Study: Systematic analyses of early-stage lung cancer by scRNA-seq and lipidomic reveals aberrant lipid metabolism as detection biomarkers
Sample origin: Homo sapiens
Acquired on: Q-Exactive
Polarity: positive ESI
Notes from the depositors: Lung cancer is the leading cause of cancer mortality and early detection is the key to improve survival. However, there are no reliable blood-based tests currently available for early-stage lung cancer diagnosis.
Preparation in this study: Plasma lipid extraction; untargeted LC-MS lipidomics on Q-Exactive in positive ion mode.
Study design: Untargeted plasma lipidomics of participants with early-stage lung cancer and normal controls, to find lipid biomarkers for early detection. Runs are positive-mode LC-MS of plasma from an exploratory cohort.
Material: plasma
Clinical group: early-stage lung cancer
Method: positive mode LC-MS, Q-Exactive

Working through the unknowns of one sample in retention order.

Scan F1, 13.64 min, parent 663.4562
strong (>30%): 327.0774 383.1428 [C22H24O4P+] 439.2044 [C26H32O4P+] 495.2679 [C30H40O4P+] 551.3277 607.3912 [C38H56O4P+ (C4H8 lost)] 663.4554 [C42H64O4P+ (precursor)]
medium (5-30%): 57.0707 [C4H9+] 59.0613 73.0293 91.9296 91.9350 139.1275 218.9613 328.6783 342.6946 496.2684 552.3324
Best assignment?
Likely formula C42H63O4P ([M+H]+, ion C42H64O4P+). A better scan would help confirm this. Confidence 0.75.
Candidates for C42H63O4P [M+H]+, with the chance of each: Tris(2,4-di-tert-butylphenyl)phosphate, CC(C)(C)c1ccc(OP(=O)(Oc2ccc(C(C)(C)C)cc2C(C)(C)C)Oc2ccc(C(C)(C)C)cc2C(C)(C)C)c(C(C)(C)C)c1 (0.31); tris(2,6-ditert-butylphenyl) phosphate, CC(C)(C)c1cccc(C(C)(C)C)c1OP(=O)(Oc1c(C(C)(C)C)cccc1C(C)(C)C)Oc1c(C(C)(C)C)cccc1C(C)(C)C (0.09); tris(2,5-ditert-butylphenyl) phosphate, CC(C)(C)c1ccc(C(C)(C)C)c(OP(=O)(Oc2cc(C(C)(C)C)ccc2C(C)(C)C)Oc2cc(C(C)(C)C)ccc2C(C)(C)C)c1 (0.04); something else (0.56)

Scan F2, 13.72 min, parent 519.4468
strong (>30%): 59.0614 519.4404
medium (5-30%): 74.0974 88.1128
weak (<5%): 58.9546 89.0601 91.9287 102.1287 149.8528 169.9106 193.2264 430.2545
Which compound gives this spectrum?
Small ions: 88.1128 C5H14N+, 74.0974 C4H12N+, 59.0614 C2H7N2+.

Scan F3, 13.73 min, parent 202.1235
strong (>30%): 174.0918 [C11H12NO+ (C2H4 lost)] 202.1232 [C13H16NO+ (precursor)]
weak (<5%): 91.9317 145.0884 173.0844 175.0951
What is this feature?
Tentatively 6-ethoxy-2,4-dimethylquinoline, CCOc1ccc2nc(C)cc(C)c2c1 (C13H15NO, [M+H]+). Confidence 0.66.
Candidates for C13H15NO [M+H]+, with the chance of each: 6-ethoxy-2,4-dimethylquinoline, CCOc1ccc2nc(C)cc(C)c2c1 (0.66); something else (0.34)

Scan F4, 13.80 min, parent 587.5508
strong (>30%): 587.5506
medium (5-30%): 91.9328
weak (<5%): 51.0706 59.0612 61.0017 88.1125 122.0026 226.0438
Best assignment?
Composition C36H72N2NaO2+; not identified further. This ion alone may not settle the call.

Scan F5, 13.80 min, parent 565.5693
strong (>30%): 91.9315 282.2797 [C18H36NO+] 310.3110 [C20H40NO+] 565.5685 [C36H73N2O2+ (precursor)]
medium (5-30%): 59.0612 [C2H7N2+] 281.2961 [C18H37N2+] 309.3273 [C20H41N2+] 311.3153 327.3377 [C20H43N2O+]
weak (<5%): 88.1126 [C5H14N+] 91.1064 283.2834 297.1561 299.3065 [C18H39N2O+] 313.1116 369.3907
Annotation?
[M+H]+ of C36H72N2O2; probably N-[2-(hexadecanoylamino)ethyl]octadecanamide, CCCCCCCCCCCCCCCCCC(=O)NCCNC(=O)CCCCCCCCCCCCCCC or a near isomer. Confidence 0.72.
Candidates for C36H72N2O2 [M+H]+, with the chance of each: N-[2-(hexadecanoylamino)ethyl]octadecanamide, CCCCCCCCCCCCCCCCCC(=O)NCCNC(=O)CCCCCCCCCCCCCCC (0.72); something else (0.28)

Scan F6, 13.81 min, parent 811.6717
strong (>30%): 184.0740 [C5H15NO4P+]
medium (5-30%): 86.0972 [C5H12N+] 125.0004 [C2H6O4P+]
weak (<5%): 60.0816 91.9313 146.9819 185.0771 236.1496
Best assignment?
Likely the lipid SM 42:3;O2 (C47H91N2O6P, [M+H]+). Confidence 0.77.

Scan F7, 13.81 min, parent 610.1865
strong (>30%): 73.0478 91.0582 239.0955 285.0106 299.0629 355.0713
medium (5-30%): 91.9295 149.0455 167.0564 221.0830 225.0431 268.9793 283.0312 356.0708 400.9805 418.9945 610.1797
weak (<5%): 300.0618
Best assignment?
Likely siloxane background ion. Confidence 0.95.

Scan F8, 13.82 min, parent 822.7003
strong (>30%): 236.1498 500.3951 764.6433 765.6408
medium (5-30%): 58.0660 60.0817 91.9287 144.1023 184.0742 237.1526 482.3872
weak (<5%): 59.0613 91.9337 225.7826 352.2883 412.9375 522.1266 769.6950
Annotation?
Small ions: 60.0817 C3H10N+, 58.0660 C3H8N+.

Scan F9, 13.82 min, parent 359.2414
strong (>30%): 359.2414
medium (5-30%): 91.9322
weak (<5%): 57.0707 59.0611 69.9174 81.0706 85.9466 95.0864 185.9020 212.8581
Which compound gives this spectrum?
Composition C17H36NaO6+; not identified further. This ion alone may not settle the call.

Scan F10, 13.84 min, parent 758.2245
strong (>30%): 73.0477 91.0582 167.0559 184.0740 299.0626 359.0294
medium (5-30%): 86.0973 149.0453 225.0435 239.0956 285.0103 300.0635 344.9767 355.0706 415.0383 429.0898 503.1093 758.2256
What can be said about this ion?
Likely siloxane background ion. Confidence 0.95.

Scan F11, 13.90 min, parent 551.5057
strong (>30%): 57.0709 [C4H9+] 71.0864 [C5H11+] 551.5056 [C35H67O4+ (precursor)]
medium (5-30%): 67.0551 [C5H7+] 69.0706 [C5H9+] 81.0706 [C6H9+] 83.0862 [C6H11+] 85.1021 [C6H13+] 88.1128 91.9301 95.0862 [C7H11+] 97.1018 [C7H13+] 109.1019 [C8H13+] 123.1174 [C9H15+]
weak (<5%): 58.0661 239.2382 [C16H31O+] 296.3342 298.3484
What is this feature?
Best ion formula, uncertain: C35H67O4+.

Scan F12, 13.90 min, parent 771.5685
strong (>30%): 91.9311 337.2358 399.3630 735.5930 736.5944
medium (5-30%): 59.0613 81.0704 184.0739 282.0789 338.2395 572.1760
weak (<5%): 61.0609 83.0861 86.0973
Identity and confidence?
Losses from the precursor: HCl to 735.5930. Small ions: 81.0704 C6H9+, 59.0613 C2H7N2+.

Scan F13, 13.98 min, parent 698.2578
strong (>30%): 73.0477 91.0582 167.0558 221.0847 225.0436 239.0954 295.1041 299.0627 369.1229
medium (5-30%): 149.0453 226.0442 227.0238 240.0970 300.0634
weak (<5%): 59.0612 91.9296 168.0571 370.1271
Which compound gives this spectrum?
Likely siloxane background ion. Confidence 0.95.

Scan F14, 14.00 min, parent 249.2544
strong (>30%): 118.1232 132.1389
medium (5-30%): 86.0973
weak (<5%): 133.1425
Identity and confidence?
Small ions: 132.1389 C7H18NO+, 118.1232 C6H16NO+.

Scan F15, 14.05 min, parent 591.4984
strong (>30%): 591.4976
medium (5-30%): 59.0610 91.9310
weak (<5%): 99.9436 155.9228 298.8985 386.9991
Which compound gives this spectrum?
Composition C35H68NaO5+; not identified further. This ion alone may not settle the call.

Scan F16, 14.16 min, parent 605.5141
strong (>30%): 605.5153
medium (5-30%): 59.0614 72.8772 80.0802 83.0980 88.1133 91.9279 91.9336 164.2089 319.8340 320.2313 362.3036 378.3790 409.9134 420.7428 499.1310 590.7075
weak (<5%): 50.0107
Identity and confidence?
Best ion formula, uncertain: C36H70NaO5+. This ion alone may not settle the call.

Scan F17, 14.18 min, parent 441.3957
strong (>30%): 57.0709 [C4H9+] 59.0614 71.0865 [C5H11+] 101.0603 [C5H9O2+] 111.0448 [C6H7O2+] 129.0553 [C6H9O3+] 147.0655 [C6H11O4+]
medium (5-30%): 55.0552 [C4H7+] 57.0731 83.0498 [C5H7O+] 85.1018 [C6H13+] 87.0449 [C4H7O2+] 88.1127 91.9277 91.9340 103.1313 248.1257 311.2577
Best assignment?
Likely formula C27H52O4 ([M+H]+, ion C27H53O4+). Class: Fatty Acyls. Confidence 0.89.
Candidates for C27H52O4 [M+H]+, with the chance of each: CCCCCCCCCCCCCOC(=O)CCCCC(=O)OCCCCCCCC (in silico) (0.14); something else (0.86)

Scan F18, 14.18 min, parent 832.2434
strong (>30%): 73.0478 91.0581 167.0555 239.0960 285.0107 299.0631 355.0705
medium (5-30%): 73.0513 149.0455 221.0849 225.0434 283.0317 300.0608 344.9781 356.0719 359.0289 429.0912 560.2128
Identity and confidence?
Likely siloxane background ion. Confidence 0.95.

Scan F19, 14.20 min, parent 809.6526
strong (>30%): 86.0973 [C5H12N+] 146.9823 [C2H5NaO4P+] 184.0742 809.6526 [C45H91N2NaO6P+ (precursor)]
medium (5-30%): 59.0612 [C2H7N2+] 90.9180 91.9284 91.9345 125.0003 144.9613 160.9600 173.1244 194.9057 510.2613 626.5861 [C40H77NNaO2+] 773.5098
What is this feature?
Best ion formula, uncertain: C45H91N2NaO6P+. Confidence 0.58.

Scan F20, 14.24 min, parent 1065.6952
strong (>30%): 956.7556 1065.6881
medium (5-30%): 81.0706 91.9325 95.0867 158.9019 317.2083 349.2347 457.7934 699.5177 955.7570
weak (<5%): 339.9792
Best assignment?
Small ions: 95.0867 C7H11+, 81.0706 C6H9+.

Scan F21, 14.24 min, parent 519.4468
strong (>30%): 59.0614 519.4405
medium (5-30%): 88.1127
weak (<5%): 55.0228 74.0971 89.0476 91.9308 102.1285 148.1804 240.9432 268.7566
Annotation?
Small ions: 88.1127 C5H14N+, 59.0614 C2H7N2+.

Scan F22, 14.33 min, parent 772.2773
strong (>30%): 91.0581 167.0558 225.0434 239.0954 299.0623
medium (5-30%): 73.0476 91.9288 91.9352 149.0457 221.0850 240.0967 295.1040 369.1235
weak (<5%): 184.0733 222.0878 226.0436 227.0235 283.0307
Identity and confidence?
Likely siloxane background ion. Confidence 0.95.

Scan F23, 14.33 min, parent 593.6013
strong (>30%): 310.3109 [C20H40NO+]
medium (5-30%): 59.0612 [C2H7N2+] 91.9289 309.3265 [C20H41N2+] 311.3141 327.3372 [C20H43N2O+] 593.6006 [C38H77N2O2+ (precursor)]
weak (<5%): 343.0787 473.1660 535.7573
Which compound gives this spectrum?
[M+H]+ of C38H76N2O2; probably CCCCCCCCCCCCCCCCCC(=O)NCCNC(=O)CCCCCCCCCCCCCCCCC or a near isomer. Class: Fatty Acyls. Confidence 0.74.
Candidates for C38H76N2O2 [M+H]+, with the chance of each: CCCCCCCCCCCCCCCCCC(=O)NCCNC(=O)CCCCCCCCCCCCCCCCC (0.74); something else (0.26)

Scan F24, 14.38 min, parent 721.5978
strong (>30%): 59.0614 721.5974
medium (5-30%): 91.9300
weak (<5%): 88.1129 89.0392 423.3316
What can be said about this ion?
Composition C42H82NaO7+; not identified further. This ion alone may not settle the call.

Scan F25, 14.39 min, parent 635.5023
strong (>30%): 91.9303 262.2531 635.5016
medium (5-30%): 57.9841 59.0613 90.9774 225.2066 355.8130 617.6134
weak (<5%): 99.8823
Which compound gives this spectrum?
Best ion formula, uncertain: C37H72KO5+. This ion alone may not settle the call.
